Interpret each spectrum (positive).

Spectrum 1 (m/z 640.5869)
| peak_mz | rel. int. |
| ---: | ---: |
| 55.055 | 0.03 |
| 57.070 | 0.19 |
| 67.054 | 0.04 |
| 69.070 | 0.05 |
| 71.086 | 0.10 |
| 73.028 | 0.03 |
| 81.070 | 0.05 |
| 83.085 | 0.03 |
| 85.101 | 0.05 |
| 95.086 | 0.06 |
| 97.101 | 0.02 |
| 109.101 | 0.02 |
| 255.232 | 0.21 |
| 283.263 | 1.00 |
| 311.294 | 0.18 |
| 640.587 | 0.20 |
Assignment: Ion formula probably C39H78NO5+. Retention time: 3.6 min.

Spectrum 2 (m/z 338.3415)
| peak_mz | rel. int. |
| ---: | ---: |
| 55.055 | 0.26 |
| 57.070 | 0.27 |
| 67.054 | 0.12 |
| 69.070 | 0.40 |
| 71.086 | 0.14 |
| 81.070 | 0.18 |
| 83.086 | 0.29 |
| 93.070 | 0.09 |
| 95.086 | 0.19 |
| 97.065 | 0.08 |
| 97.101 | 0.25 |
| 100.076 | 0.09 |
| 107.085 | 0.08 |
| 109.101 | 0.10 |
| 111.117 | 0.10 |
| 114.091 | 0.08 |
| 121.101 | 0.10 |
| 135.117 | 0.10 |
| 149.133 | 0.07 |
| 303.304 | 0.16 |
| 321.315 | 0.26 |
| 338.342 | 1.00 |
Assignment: Ion C22H44NO+, likely [M+H]+ of C22H43NO; structure open. Class: Fatty Acyls. Confidence 0.93. Retention time: 3.9 min.

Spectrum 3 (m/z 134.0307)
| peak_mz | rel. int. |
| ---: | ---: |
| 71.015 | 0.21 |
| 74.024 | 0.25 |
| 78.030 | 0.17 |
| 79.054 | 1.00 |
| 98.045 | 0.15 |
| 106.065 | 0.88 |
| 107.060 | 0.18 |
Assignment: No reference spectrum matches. No formula scored well. Fragments with one fitting formula: 74.024 C2H4NO2+. Retention time: 3.4 min.

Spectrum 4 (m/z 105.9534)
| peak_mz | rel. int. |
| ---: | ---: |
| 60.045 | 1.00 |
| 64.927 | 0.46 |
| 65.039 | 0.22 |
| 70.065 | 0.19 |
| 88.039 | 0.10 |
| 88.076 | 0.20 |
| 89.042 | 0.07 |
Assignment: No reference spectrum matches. No formula scored well. Retention time: 3.7 min.

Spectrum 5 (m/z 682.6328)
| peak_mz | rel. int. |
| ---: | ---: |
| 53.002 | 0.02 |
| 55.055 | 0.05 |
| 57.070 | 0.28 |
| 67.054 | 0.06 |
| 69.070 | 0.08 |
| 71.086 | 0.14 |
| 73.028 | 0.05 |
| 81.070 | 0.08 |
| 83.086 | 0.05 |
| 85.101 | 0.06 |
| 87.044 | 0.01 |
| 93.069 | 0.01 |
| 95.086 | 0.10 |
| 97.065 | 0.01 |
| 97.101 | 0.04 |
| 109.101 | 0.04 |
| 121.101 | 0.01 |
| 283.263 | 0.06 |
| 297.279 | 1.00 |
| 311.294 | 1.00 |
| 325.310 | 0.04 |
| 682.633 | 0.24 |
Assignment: Fragment formulas: 311.294 C20H39O2+, 297.279 C19H37O2+, 95.086 C7H11+, 81.070 C6H9+, 71.086 C5H11+, 57.070 C4H9+. Ion formula probably C42H84NO5+. Confidence 0.64. Retention time: 3.9 min.
Structure candidates for C42H83NO5 [M+H]+, most likely first: CCCCCCCCCCCCCCCCCC(=O)OCCN(CCO)CCOC(=O)CCCCCCCCCCCCCCCCC (0.30); not listed (0.70)

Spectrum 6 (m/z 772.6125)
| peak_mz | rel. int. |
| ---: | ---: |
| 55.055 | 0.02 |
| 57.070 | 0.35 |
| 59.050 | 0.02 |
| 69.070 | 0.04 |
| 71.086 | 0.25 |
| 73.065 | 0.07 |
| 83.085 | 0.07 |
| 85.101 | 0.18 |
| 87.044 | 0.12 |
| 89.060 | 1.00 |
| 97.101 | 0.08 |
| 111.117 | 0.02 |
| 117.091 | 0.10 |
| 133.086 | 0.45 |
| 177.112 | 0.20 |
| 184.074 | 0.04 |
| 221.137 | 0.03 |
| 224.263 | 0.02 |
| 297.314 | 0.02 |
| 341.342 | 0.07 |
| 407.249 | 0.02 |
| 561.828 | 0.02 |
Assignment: [M+NH4]+ of C40H82O12; a weak lead is CCCCCCCCCCCCCCCCCCOCCOCCOCCOCCOCCOCCOCCOCCOCCOCCOCCO or something close to it. Confidence 0.59. Retention time: 3.5 min.
Structure candidates for C40H82O12 [M+NH4]+, most likely first: CCCCCCCCCCCCCCCCCCOCCOCCOCCOCCOCCOCCOCCOCCOCCOCCOCCO (0.59); not listed (0.41)

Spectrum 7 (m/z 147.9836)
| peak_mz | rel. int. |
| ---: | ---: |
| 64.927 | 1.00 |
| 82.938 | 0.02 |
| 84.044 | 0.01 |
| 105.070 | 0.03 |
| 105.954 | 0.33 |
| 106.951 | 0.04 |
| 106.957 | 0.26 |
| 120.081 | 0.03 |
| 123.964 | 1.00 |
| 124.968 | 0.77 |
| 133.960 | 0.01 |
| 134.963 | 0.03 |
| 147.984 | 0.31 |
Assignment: Reads as inorganic or metal-containing ion. Confidence 0.80. Retention time: 3.7 min.

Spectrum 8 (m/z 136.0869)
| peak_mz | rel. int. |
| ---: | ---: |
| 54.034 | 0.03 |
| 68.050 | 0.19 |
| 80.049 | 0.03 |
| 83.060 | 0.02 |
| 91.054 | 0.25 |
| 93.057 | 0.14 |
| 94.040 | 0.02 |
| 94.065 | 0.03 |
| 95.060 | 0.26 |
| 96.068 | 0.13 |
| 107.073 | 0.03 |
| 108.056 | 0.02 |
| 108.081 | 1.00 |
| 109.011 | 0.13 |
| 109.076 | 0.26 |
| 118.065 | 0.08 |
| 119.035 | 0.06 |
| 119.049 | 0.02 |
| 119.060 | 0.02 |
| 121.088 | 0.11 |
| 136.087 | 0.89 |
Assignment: The ion is C7H10N3+. Retention time: 3.8 min.

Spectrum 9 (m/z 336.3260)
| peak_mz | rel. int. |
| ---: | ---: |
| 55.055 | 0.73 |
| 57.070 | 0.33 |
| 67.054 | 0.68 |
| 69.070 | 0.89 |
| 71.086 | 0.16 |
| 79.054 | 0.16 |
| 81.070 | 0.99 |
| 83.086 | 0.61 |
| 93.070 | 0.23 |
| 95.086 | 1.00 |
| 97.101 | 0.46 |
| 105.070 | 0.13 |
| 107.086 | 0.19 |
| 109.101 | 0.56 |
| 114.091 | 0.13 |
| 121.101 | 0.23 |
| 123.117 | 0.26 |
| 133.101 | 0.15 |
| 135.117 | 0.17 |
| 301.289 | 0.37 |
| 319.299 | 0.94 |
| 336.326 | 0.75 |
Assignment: Fragment formulas: 95.086 C7H11+, 81.070 C6H9+. A weak lead: FA 22:2 amide, C22H41NO, [M+H]+. Confidence 0.61. Retention time: 3.5 min.

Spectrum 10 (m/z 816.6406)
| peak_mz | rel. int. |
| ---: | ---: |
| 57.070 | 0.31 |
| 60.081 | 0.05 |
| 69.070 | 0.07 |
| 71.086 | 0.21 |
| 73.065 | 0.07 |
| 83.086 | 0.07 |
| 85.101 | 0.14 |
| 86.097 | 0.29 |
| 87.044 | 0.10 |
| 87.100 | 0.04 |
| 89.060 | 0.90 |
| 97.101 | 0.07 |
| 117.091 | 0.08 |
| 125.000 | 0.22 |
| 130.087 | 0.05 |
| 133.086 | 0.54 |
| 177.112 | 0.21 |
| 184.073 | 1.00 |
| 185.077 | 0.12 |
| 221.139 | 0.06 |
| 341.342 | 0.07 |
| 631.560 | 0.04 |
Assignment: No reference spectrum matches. No formula scored well. Fragments with one fitting formula: 133.086 C6H13O3+, 89.060 C4H9O2+, 57.070 C4H9+. Retention time: 3.4 min.

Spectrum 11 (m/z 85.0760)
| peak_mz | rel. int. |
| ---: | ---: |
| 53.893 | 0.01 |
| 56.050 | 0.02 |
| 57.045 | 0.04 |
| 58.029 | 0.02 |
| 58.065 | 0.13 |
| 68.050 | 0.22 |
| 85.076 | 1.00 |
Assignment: The ion is C4H9N2+. A better scan would help confirm this. Confidence 0.98. Retention time: 3.8 min.

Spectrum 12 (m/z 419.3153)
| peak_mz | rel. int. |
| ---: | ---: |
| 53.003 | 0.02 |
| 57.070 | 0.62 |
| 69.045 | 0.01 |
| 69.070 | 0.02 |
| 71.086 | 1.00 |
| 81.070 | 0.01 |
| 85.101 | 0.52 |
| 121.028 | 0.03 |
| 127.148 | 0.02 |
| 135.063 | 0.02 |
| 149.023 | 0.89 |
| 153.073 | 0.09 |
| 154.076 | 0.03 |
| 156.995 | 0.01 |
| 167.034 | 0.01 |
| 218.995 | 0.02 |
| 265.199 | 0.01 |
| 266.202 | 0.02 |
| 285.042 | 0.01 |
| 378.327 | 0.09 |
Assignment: Fragment formulas: 149.023 C8H5O3+, 71.086 C5H11+, 57.070 C4H9+. Ion C26H43O4+, likely [M+H]+ of C26H42O4; structure open. Confidence 0.97. Retention time: 3.7 min.
Structure candidates for C26H42O4 [M+H]+, most likely first: Diisononyl phthalate, CC(C)CCCCCCOC(=O)c1ccccc1C(=O)OCCCCCCC(C)C (0.30); Bis(3,5,5-trimethylhexyl) phthalate, CC(CCOC(=O)c1ccccc1C(=O)OCCC(C)CC(C)(C)C)CC(C)(C)C (0.05); bis(2,4-dimethylheptyl) benzene-1,2-dicarboxylate, CCCC(C)CC(C)COC(=O)c1ccccc1C(=O)OCC(C)CC(C)CCC (0.03); not listed (0.62)

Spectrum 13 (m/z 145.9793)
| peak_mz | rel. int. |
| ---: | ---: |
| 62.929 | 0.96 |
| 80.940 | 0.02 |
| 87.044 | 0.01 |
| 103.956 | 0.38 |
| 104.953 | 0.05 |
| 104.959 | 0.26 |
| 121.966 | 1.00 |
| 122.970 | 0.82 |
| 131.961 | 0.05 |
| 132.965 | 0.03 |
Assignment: Reads as inorganic or metal-containing ion. Confidence 0.80. Retention time: 3.9 min.

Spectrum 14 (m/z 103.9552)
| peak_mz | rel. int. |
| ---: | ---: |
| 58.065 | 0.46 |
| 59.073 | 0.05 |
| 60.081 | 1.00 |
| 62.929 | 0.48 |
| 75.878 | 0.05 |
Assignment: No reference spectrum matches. No formula scored well. Retention time: 3.4 min.

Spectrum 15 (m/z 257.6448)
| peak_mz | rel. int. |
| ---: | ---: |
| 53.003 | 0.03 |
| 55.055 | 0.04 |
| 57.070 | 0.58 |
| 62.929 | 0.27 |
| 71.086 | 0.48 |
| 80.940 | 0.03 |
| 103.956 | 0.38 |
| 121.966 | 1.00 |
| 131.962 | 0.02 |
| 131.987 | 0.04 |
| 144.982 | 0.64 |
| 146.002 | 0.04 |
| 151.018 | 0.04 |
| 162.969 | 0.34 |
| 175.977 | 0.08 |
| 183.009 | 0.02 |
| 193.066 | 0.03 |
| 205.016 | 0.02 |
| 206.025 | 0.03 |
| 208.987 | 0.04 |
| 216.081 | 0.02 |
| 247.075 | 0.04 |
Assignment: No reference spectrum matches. No formula scored well. Fragments with one fitting formula: 57.070 C4H9+. Retention time: 3.6 min.

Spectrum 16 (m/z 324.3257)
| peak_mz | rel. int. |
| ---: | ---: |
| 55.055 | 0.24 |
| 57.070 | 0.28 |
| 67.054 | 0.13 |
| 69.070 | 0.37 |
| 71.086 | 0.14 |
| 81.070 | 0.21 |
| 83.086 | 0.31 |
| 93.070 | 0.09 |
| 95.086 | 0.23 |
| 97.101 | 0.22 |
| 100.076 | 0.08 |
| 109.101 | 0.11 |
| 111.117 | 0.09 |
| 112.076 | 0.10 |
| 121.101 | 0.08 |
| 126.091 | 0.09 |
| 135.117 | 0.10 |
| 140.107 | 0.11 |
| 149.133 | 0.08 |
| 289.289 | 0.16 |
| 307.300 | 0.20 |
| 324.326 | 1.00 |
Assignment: Peaks explained: 83.086 C6H11+, 69.070 C5H9+, 57.070 C4H9+, 55.055 C4H7+. Probably FA 21:1 amide, C21H41NO, as [M+H]+. Confidence 0.75. Retention time: 3.5 min.

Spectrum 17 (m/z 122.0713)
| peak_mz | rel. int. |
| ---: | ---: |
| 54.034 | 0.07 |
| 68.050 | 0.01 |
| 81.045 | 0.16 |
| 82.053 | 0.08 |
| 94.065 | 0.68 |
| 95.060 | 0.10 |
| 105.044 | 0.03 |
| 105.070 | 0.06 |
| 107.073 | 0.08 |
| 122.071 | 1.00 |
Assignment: The ion is C6H8N3+. Retention time: 3.9 min.

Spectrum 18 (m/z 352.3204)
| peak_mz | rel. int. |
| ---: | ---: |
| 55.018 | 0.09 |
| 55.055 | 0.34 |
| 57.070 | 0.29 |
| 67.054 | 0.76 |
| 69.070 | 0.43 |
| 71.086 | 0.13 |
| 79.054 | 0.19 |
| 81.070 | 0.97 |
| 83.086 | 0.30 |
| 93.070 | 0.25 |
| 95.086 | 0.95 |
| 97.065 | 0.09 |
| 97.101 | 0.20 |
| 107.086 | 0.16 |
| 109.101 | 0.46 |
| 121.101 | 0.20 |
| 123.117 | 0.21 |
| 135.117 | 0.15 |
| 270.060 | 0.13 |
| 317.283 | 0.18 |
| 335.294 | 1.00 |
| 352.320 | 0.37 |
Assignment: A weak lead: FA 22:3, C22H38O2, [M+NH4]+. Confidence 0.50. Retention time: 3.6 min.

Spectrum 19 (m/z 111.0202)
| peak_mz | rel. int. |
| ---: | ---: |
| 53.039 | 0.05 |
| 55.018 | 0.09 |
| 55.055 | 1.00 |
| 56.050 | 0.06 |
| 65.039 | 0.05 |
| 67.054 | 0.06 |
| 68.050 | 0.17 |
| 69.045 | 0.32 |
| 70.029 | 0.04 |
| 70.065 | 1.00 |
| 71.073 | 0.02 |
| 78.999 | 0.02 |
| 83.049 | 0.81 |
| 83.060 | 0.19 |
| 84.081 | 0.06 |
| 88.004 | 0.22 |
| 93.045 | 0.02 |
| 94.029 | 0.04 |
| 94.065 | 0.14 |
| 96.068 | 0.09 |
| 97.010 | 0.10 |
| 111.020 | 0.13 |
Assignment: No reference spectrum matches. No formula scored well. Fragments with one fitting formula: 55.018 C3H3O+. Retention time: 3.8 min.

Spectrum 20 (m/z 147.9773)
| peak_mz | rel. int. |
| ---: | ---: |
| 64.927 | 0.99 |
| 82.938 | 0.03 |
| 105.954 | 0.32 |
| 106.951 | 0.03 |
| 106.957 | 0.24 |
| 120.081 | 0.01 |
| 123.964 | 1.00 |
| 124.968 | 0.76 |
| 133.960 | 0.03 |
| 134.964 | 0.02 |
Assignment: Reads as inorganic or metal-containing ion. Confidence 0.80. Retention time: 3.7 min.

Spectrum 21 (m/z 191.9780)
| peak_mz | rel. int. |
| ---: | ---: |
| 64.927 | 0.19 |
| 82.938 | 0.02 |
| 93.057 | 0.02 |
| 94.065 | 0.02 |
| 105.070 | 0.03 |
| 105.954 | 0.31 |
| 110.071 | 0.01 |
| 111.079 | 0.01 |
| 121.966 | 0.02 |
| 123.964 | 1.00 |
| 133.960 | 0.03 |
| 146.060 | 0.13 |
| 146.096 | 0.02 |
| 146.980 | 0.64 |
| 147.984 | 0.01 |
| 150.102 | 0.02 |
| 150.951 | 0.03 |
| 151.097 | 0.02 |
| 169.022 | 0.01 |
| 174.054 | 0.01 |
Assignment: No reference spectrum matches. Candidate ion formulas, none certain: C5H6NO3S2+ 0.41. Retention time: 3.6 min.

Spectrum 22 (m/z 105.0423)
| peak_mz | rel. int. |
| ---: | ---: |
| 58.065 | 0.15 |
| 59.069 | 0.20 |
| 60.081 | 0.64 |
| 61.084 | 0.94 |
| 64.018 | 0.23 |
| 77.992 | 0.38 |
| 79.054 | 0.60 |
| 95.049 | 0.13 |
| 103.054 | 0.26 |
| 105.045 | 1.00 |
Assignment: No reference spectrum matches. No formula scored well. Retention time: 3.8 min.

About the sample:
Acquired on: Q Exactive
Run type: blank
Method: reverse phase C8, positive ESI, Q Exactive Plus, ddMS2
Dataset: Mice GIMap Large-Intestine Positive
